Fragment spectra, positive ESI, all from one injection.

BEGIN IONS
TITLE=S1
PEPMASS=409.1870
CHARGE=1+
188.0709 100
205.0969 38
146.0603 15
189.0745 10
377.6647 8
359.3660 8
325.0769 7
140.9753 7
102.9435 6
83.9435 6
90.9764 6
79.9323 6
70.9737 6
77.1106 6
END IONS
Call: [2M+H]+ of C11H12N2O2, probably Tryptophan, NC(Cc1c[nH]c2ccccc12)C(=O)O. Class: Indoles and derivatives. Another ion of the same compound would help confirm this. (p = 0.77). tR 1.1 min.
Peak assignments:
  m/z 146.0603 C9H8NO+
  m/z 188.0709 C11H10NO2+
  m/z 205.0969 C11H13N2O2+

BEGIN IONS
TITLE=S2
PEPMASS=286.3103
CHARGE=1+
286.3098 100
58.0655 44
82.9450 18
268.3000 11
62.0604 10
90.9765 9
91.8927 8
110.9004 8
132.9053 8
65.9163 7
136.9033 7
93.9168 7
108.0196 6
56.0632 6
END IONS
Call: Ion formula C18H40NO+; adduct and structure open. tR 5.4 min.

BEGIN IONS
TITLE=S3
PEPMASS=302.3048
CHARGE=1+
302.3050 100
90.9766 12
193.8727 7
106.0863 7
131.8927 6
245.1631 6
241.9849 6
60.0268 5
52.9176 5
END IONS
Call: Ion formula probably C18H40NO2+. tR 8.3 min.

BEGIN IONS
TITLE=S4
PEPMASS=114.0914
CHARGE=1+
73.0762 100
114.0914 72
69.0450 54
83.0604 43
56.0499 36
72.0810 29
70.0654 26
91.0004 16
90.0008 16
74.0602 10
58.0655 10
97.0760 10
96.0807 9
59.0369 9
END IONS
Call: Ion C6H12NO+, likely [M+H]+ of C6H11NO; structure open. tR 8.3 min.

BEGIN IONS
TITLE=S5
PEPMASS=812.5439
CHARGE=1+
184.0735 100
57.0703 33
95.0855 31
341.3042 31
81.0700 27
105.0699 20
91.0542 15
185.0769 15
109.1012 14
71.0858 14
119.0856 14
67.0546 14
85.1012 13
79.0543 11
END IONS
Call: Likely the lipid PS 38:4 (C44H78NO10P, [M+H]+). (p = 0.89). tR 8.3 min.
Peak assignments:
  m/z 57.0703 C4H9+
  m/z 67.0546 C5H7+
  m/z 71.0858 C5H11+
  m/z 79.0543 C6H7+
  m/z 81.0700 C6H9+
  m/z 85.1012 C6H13+
  m/z 91.0542 C7H7+
  m/z 95.0855 C7H11+
  m/z 105.0699 C8H9+
  m/z 109.1012 C8H13+
  m/z 119.0856 C9H11+
  m/z 184.0735 C5H15NO4P+
  m/z 341.3042 C21H41O3+

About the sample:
Organism: Mus sp.
MS platform: Q Exactive
Material: small intestine lumen contents
Project: Mice GI lumen contents
